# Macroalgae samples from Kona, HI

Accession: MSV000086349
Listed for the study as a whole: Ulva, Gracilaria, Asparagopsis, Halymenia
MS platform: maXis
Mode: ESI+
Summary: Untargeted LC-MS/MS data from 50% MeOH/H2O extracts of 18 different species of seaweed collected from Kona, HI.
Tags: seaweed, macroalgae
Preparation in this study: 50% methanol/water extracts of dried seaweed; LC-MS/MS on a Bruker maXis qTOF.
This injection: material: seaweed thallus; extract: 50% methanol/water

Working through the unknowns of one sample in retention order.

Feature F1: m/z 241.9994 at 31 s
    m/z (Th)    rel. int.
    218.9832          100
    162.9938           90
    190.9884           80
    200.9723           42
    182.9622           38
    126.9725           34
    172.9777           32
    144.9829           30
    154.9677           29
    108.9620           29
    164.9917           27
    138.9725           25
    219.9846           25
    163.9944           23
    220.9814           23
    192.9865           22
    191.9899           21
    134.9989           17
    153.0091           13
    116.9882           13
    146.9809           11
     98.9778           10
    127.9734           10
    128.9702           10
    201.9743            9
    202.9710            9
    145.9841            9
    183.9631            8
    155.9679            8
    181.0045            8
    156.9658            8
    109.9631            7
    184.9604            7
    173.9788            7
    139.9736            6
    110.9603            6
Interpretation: Likely inorganic or metal-containing ion. Confidence 0.80.

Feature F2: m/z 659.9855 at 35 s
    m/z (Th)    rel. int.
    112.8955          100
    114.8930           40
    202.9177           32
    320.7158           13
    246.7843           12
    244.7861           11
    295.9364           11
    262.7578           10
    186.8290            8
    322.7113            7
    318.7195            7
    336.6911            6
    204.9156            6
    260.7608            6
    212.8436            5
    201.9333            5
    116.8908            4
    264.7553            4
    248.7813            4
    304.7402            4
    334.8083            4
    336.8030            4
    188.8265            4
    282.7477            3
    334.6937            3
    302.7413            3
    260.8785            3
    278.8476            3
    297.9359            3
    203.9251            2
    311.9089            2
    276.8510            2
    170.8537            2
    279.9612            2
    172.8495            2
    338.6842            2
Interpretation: Likely inorganic or metal-containing ion. Confidence 0.80.

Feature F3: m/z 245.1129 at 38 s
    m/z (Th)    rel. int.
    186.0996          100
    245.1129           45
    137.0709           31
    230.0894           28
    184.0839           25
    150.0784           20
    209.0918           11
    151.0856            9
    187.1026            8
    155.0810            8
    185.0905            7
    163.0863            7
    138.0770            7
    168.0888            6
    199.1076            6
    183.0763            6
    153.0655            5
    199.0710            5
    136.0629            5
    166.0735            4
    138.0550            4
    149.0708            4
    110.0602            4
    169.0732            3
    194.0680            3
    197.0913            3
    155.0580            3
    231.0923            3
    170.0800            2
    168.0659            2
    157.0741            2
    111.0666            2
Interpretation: Likely Palythine, COC1=C(NCC(=O)O)CC(O)(CO)CC1=N (C10H16N2O5, [M+H]+). Likely class: Carboxylic acids and derivatives. Confidence 0.81.
Fragment ions: 137.0709 C7H9N2O+ (loss of C3H8O4); 138.0550 C7H8NO2+ (loss of C3H9NO3); 149.0708 C8H9N2O+ (loss of C2H8O4); 150.0784 C8H10N2O+•; 151.0856 C8H11N2O+ (loss of C2H6O4); 153.0655 C7H9N2O2+ (loss of C3H8O3); 155.0810 C7H11N2O2+ (loss of C3H6O3); 163.0863 C9H11N2O+ (loss of CH6O4); 183.0763 C8H11N2O3+ (loss of C2H6O2); 184.0839 C8H12N2O3+•; 199.0710 C8H11N2O4+ (loss of C2H6O); 199.1076 C9H15N2O3+ (loss of CH2O2); 209.0918 C10H13N2O3+ (loss of 2 H2O); 230.0894 C9H14N2O5+•; 245.1129 C10H17N2O5+ precursor
Candidates for C10H16N2O5 [M+H]+, with the chance of each: 0.81 Palythine, COC1=C(NCC(=O)O)CC(O)(CO)CC1=N; 0.19 not listed

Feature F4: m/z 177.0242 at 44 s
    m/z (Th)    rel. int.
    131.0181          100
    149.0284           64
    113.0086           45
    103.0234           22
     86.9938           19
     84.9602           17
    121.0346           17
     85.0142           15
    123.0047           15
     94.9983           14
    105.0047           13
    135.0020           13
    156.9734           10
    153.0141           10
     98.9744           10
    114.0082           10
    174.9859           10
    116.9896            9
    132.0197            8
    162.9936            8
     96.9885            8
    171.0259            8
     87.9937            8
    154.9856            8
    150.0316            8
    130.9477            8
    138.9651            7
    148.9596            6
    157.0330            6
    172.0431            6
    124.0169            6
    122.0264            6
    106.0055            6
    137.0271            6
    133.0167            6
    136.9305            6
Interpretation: Mass differences fit CO to 149.0284, CH2O2 to 131.0181, CH2O2 + H2O to 113.0086, C2H2O3 to 103.0234.

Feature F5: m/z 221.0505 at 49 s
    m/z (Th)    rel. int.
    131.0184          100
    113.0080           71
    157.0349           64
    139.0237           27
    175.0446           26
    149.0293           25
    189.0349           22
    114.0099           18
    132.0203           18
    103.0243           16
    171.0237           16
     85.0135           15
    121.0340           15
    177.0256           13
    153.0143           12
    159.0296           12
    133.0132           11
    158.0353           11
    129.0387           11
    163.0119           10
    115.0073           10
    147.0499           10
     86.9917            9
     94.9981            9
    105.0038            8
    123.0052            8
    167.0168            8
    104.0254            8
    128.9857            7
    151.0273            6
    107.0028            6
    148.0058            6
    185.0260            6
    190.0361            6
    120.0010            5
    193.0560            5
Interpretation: Mass differences fit CH2O2 to 175.0446, CH2O2 + H2O to 157.0349.

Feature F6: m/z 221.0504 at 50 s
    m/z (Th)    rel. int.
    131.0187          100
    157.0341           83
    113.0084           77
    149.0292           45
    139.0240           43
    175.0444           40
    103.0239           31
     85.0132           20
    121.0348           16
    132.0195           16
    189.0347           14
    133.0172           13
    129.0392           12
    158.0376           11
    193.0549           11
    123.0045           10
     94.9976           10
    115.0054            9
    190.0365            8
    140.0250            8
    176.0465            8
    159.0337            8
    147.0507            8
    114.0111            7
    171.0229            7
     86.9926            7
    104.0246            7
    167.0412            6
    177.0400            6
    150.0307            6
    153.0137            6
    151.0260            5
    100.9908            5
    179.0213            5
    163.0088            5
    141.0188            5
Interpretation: Mass differences fit CO to 193.0549, CH2O2 to 175.0444, CH2O2 + H2O to 157.0341.

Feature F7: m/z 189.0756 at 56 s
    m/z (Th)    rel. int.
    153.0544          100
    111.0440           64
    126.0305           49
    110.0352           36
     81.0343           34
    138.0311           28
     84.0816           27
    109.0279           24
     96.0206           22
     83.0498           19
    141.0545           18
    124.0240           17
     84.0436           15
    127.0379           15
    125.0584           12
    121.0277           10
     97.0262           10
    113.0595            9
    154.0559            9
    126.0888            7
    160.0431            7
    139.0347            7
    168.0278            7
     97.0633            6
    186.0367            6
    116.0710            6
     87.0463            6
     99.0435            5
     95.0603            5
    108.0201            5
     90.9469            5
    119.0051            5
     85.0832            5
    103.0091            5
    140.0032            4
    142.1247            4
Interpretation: Mass differences fit 2 H2O to 153.0544, CH2O2 + H2O to 125.0584. By mass alone: 141.0545 C7H9O3+, 116.0710 C5H10NO2+, 113.0595 C6H9O2+, 111.0440 C6H7O2+, 95.0603 C5H7N2+.

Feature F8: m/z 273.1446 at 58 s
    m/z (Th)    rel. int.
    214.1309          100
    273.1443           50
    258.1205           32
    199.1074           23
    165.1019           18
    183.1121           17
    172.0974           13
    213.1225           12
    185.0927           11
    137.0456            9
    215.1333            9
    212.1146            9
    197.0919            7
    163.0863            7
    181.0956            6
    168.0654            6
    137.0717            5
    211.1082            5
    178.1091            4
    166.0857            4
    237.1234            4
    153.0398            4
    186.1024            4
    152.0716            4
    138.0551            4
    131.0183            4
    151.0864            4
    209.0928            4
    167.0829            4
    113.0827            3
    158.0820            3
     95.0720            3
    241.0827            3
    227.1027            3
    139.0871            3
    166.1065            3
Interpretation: [M+H]+ of C12H20N2O5; best candidate, uncertain: CCNC1=C(OC)C(=NCC(=O)O)CC(O)(CO)C1. Likely class: Carboxylic acids and derivatives. Confidence 0.55.
Fragment ions: 137.0717 C7H9N2O+ (loss of C5H12O4); 163.0863 C9H11N2O+ (loss of C3H10O4); 165.1019 C9H13N2O+ (loss of C3H8O4); 166.0857 C9H12NO2+ (loss of C3H9NO3); 168.0654 C8H10NO3+ (loss of C4H11NO2); 172.0974 C8H14NO3+ (loss of C4H7NO2); 183.1121 C9H15N2O2+ (loss of C3H6O3); 185.0927 C8H13N2O3+ (loss of C4H8O2); 197.0919 C9H13N2O3+ (loss of C3H8O2); 199.1074 C9H15N2O3+ (loss of C3H6O2); 211.1082 C10H15N2O3+ (loss of C2H6O2); 213.1225 C10H17N2O3+ (loss of C2H4O2); 237.1234 C12H17N2O3+ (loss of 2 H2O); 258.1205 C11H18N2O5+•; 273.1443 C12H21N2O5+ precursor
Candidates for C12H20N2O5 [M+H]+, with the chance of each: 0.55 CCNC1=C(OC)C(=NCC(=O)O)CC(O)(CO)C1; 0.45 not listed

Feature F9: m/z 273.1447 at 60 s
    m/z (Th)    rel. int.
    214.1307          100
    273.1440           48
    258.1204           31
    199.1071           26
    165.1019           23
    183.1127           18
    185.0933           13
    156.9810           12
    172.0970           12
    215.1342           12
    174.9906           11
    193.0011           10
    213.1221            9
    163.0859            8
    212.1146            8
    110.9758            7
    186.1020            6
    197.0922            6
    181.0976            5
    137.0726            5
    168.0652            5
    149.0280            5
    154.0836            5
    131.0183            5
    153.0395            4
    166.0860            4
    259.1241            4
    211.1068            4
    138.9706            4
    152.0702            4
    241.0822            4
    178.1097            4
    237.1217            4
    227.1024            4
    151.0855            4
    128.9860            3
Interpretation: [M+H]+ of C12H20N2O5; best candidate, uncertain: CCNC1=C(OC)C(=NCC(=O)O)CC(O)(CO)C1. Confidence 0.54.
Fragment ions: 152.0702 C8H10NO2+ (loss of C4H11NO3); 163.0859 C9H11N2O+ (loss of C3H10O4); 165.1019 C9H13N2O+ (loss of C3H8O4); 166.0860 C9H12NO2+ (loss of C3H9NO3); 168.0652 C8H10NO3+ (loss of C4H11NO2); 172.0970 C8H14NO3+ (loss of C4H7NO2); 181.0976 C9H13N2O2+ (loss of C3H8O3); 183.1127 C9H15N2O2+ (loss of C3H6O3); 197.0922 C9H13N2O3+ (loss of C3H8O2); 199.1071 C9H15N2O3+ (loss of C3H6O2); 211.1068 C10H15N2O3+ (loss of C2H6O2); 258.1204 C11H18N2O5+•; 273.1440 C12H21N2O5+ precursor
Candidates for C12H20N2O5 [M+H]+, with the chance of each: 0.54 CCNC1=C(OC)C(=NCC(=O)O)CC(O)(CO)C1; 0.46 not listed

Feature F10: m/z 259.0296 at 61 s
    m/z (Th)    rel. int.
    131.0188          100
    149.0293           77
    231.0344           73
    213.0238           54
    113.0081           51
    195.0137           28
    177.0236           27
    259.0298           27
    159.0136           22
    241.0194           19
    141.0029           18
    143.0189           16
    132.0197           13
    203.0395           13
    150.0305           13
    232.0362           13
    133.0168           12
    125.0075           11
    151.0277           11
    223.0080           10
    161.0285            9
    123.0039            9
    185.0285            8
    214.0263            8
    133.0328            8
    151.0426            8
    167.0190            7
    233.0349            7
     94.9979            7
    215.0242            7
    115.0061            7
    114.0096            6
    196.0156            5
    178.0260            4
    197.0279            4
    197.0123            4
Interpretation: Mass differences fit H2O to 241.0194, CO to 231.0344, CH2O2 to 213.0238, CH2O2 + H2O to 195.0137.

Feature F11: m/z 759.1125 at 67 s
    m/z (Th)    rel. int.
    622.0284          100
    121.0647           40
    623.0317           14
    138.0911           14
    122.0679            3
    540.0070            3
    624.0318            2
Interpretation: By mass alone: 138.0911 C8H12NO+, 121.0647 C8H9O+.

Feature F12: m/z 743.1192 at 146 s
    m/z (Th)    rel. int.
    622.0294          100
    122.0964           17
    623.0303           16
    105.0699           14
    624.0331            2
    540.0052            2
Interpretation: By mass alone: 122.0964 C8H12N+, 105.0699 C8H9+. Candidate ion formulas, none certain: C32H27N2O19+ (92% of fragment height).

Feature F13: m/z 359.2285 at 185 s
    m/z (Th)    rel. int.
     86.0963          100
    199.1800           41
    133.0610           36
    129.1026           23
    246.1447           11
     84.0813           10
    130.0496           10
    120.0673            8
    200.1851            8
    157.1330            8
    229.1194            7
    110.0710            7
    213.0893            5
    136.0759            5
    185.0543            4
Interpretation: Tentatively Ile-Leu-Asn, CCC(C)C(N)C(=O)NC(CC(C)C)C(=O)NC(CC(N)=O)C(=O)O or a related isomer (C16H30N4O5, [M+H]+). Confidence 0.51.
Fragment ions: 84.0813 C5H10N+; 86.0963 C5H12N+; 110.0710 C5H8N3+; 129.1026 C6H13N2O+; 130.0496 C5H8NO3+; 133.0610 C4H9N2O3+; 136.0759 C8H10NO+; 157.1330 C8H17N2O+; 199.1800 C11H23N2O+ (loss of C5H8N2O4); 246.1447 C10H20N3O4+ (loss of C6H11NO)
Candidates for C16H30N4O5 [M+H]+, with the chance of each: 0.10 Ile-Leu-Asn, CCC(C)C(N)C(=O)NC(CC(C)C)C(=O)NC(CC(N)=O)C(=O)O; 0.06 Leu-Leu-Asn, CC(C)CC(N)C(=O)NC(CC(C)C)C(=O)NC(CC(N)=O)C(=O)O; 0.05 Leu-Ile-Asn, CCC(C)C(NC(=O)C(N)CC(C)C)C(=O)NC(CC(N)=O)C(=O)O; 0.05 Ile-Ile-Asn, CCC(C)C(N)C(=O)NC(C(=O)NC(CC(N)=O)C(=O)O)C(C)CC; 0.74 not listed

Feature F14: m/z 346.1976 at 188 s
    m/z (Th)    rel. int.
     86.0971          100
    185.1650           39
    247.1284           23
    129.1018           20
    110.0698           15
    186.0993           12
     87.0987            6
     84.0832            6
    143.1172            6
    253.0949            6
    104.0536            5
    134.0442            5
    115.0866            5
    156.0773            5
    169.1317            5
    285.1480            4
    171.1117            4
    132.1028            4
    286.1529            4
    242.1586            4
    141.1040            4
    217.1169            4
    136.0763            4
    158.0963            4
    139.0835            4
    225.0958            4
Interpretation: Tentative composition C15H28N3O6+. Confidence 0.73.
Fragment ions: 86.0971 C5H12N+; 115.0866 C5H11N2O+; 129.1018 C6H13N2O+; 132.1028 C6H14NO2+; 134.0442 C4H8NO4+; 143.1172 C7H15N2O+; 156.0773 C6H10N3O2+ (loss of C9H18O4); 171.1117 C8H15N2O2+ (loss of C7H13NO4); 185.1650 C10H21N2O+ (loss of C5H7NO5); 247.1284 C10H19N2O5+ (loss of C5H9NO)
Candidates for C15H27N3O6 [M+H]+, with the chance of each: 0.18 Leu-Val-Asp, CC(C)CC(N)C(=O)NC(C(=O)NC(CC(=O)O)C(=O)O)C(C)C; 0.10 Ile-Val-Asp, CCC(C)C(N)C(=O)NC(C(=O)NC(CC(=O)O)C(=O)O)C(C)C; 0.06 Val-Leu-Asp, CC(C)CC(NC(=O)C(N)C(C)C)C(=O)NC(CC(=O)O)C(=O)O; 0.05 Val-Ile-Asp, CCC(C)C(NC(=O)C(N)C(C)C)C(=O)NC(CC(=O)O)C(=O)O; 0.61 not listed

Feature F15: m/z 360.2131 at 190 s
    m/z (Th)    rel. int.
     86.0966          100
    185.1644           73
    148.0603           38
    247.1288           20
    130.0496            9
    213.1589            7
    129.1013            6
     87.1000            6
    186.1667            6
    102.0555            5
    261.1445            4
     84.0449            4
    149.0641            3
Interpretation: Tentatively Ile-Val-Glu, CCC(C)C(N)C(=O)NC(C(=O)NC(CCC(=O)O)C(=O)O)C(C)C or a related isomer (C16H29N3O6, [M+H]+). Confidence 0.51.
Fragment ions: 84.0449 C4H6NO+; 86.0966 C5H12N+; 102.0555 C4H8NO2+; 129.1013 C6H13N2O+; 130.0496 C5H8NO3+; 148.0603 C5H10NO4+; 185.1644 C10H21N2O+ (loss of C6H9NO5); 213.1589 C11H21N2O2+ (loss of C5H9NO4); 247.1288 C10H19N2O5+ (loss of C6H11NO); 261.1445 C11H21N2O5+ (loss of C5H9NO)
Candidates for C16H29N3O6 [M+H]+, with the chance of each: 0.18 Leu-Val-Glu, CC(C)CC(N)C(=O)NC(C(=O)NC(CCC(=O)O)C(=O)O)C(C)C; 0.09 Ile-Val-Glu, CCC(C)C(N)C(=O)NC(C(=O)NC(CCC(=O)O)C(=O)O)C(C)C; 0.04 Val-Leu-Glu, CC(C)CC(NC(=O)C(N)C(C)C)C(=O)NC(CCC(=O)O)C(=O)O; 0.69 not listed

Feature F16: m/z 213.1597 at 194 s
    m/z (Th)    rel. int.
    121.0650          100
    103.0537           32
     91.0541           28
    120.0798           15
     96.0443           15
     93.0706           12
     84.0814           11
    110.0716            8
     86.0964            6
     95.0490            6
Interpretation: Tentative composition C11H21N2O2+. May be an in-source fragment. Confidence 0.73.
Fragment ions: 84.0814 C5H10N+ (loss of C6H11NO2); 86.0964 C5H12N+ (loss of C6H9NO2); 91.0541 C7H7+ (loss of C4H14N2O2); 93.0706 C7H9+ (loss of C4H12N2O2); 95.0490 C6H7O+ (loss of C5H14N2O); 96.0443 C5H6NO+ (loss of C6H15NO); 103.0537 C8H7+ (loss of C3H14N2O2); 120.0798 C8H10N+ (loss of C3H11NO2); 121.0650 C8H9O+ (loss of C3H12N2O)
